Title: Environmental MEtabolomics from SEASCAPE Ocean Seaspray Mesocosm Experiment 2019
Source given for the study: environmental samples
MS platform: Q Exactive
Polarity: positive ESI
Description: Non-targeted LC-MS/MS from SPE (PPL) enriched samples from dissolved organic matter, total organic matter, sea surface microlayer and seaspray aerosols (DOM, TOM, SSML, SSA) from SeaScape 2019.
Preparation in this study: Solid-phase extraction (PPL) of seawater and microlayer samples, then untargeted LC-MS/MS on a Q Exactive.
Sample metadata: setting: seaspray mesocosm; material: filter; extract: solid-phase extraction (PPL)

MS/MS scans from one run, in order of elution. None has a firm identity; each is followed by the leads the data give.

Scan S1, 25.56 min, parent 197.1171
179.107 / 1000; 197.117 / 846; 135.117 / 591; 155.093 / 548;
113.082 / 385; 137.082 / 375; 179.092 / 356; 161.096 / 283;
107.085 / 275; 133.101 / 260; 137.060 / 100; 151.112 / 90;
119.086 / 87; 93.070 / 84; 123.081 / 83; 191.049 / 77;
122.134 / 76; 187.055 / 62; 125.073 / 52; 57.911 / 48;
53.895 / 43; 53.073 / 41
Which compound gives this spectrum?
[M+H]+ of C11H16O3, probably Loliolide, CC1(C)CC(O)CC2(C)OC(=O)C=C12. Estimated probability 0.77.
Peak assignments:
  93.070 C7H9+
  107.085 C8H11+
  119.086 C9H11+
  123.081 C8H11O+
  133.101 C10H13+
  135.117 C10H15+
  137.060 C8H9O2+
  151.112 C10H15O+
  161.096 C11H13O+
  179.107 C11H15O2+
  197.117 C11H17O3+ precursor
Chance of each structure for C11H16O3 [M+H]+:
  Loliolide, CC1(C)CC(O)CC2(C)OC(=O)C=C12, p=0.77
  other, p=0.23

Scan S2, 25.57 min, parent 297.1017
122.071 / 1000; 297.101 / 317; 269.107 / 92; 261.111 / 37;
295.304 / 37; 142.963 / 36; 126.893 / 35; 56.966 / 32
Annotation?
Tentative composition C12H17N4O3S+. This scan alone may not settle the call. Estimated probability 0.78.
Peak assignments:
  122.071 C6H8N3+
  297.101 C12H17N4O3S+ precursor

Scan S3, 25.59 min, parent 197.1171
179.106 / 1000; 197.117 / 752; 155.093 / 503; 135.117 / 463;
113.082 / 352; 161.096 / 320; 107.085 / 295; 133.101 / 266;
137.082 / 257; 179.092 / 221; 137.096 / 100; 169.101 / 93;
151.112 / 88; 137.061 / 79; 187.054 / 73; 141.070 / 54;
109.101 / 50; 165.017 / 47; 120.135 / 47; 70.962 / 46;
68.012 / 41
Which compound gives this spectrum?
[M+H]+ of C11H16O3; best candidate, uncertain: Loliolide, CC1(C)CC(O)CC2(C)OC(=O)C=C12. Estimated probability 0.59.
Peak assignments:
  107.085 C8H11+
  109.101 C8H13+
  133.101 C10H13+
  135.117 C10H15+
  137.096 C9H13O+
  151.112 C10H15O+
  161.096 C11H13O+
  179.106 C11H15O2+
  197.117 C11H17O3+ precursor
Chance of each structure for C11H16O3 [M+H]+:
  Loliolide, CC1(C)CC(O)CC2(C)OC(=O)C=C12, p=0.59
  other, p=0.41

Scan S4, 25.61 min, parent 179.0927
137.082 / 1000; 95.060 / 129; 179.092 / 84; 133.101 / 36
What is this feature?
Ion C8H11N4O+, likely [M+H]+ of C8H10N4O; structure open. Estimated probability 0.90.
Peak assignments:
  95.060 C5H7N2+
  137.082 C6H9N4+
  179.092 C8H11N4O+ precursor

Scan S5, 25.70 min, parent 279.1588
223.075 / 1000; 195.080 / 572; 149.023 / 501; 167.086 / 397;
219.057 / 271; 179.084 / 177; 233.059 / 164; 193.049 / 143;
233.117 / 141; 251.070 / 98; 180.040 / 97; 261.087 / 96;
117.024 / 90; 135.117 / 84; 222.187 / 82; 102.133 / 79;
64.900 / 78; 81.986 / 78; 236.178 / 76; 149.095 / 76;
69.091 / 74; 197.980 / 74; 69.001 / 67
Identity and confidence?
Composition C16H23O4+; not identified further. Likely class: Benzene and substituted derivatives. Estimated probability 1.00.
Peak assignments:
  135.117 C10H15+
  149.023 C8H5O3+
  149.095 C10H13O+
  167.086 C13H11+
  193.049 C10H9O4+
  195.080 C14H11O+
  233.117 C14H17O3+

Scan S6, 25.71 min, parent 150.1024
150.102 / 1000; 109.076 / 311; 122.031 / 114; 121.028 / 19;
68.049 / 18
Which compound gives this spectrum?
Composition C8H12N3+; not identified further. This scan alone may not settle the call. Estimated probability 0.97.
Peak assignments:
  68.049 C4H6N+
  109.076 C6H9N2+
  150.102 C8H12N3+ precursor

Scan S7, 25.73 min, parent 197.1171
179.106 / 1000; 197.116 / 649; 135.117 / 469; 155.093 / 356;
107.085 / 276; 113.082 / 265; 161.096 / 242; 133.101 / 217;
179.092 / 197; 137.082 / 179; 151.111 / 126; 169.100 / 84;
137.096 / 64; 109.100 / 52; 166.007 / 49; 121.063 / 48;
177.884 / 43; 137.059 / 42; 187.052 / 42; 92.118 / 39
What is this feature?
[M+H]+ of C11H16O3, probably Loliolide, CC1(C)CC(O)CC2(C)OC(=O)C=C12. Estimated probability 0.78.
Peak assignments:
  107.085 C8H11+
  109.100 C8H13+
  133.101 C10H13+
  135.117 C10H15+
  137.059 C8H9O2+
  137.096 C9H13O+
  151.111 C10H15O+
  161.096 C11H13O+
  179.106 C11H15O2+
  197.116 C11H17O3+ precursor
Chance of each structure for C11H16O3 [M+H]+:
  Loliolide, CC1(C)CC(O)CC2(C)OC(=O)C=C12, p=0.78
  other, p=0.22

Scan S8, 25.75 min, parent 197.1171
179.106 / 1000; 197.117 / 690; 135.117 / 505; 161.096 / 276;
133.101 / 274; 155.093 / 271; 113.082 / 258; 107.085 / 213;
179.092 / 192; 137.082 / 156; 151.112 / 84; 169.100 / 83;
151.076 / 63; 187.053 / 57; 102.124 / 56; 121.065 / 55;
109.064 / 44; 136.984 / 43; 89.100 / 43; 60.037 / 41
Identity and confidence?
[M+H]+ of C11H16O3; best candidate, uncertain: Loliolide, CC1(C)CC(O)CC2(C)OC(=O)C=C12. Estimated probability 0.59.
Peak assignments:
  107.085 C8H11+
  109.064 C7H9O+
  121.065 C8H9O+
  133.101 C10H13+
  135.117 C10H15+
  151.112 C10H15O+
  161.096 C11H13O+
  179.106 C11H15O2+
  197.117 C11H17O3+ precursor
Chance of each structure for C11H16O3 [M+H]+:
  Loliolide, CC1(C)CC(O)CC2(C)OC(=O)C=C12, p=0.59
  other, p=0.41
